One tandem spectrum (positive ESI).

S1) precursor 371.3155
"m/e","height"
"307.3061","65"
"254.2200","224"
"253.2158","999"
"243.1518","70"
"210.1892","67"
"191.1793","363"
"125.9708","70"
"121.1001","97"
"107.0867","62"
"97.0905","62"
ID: Tentative composition C22H43O4+. It comes off at 8.2 min.
Annotated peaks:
- 253.2158 = C16H29O2+ (C6H14O2 lost)
- 191.1793 = C14H23+ (C8H20O4 lost)
- 121.1001 = C9H13+
- 107.0867 = C8H11+

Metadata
Organism or sample type: Homo sapiens
Mass spectrometer: maXis
Preparation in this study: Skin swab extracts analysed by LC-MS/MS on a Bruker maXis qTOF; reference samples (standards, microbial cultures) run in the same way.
Material: skin swab
Title: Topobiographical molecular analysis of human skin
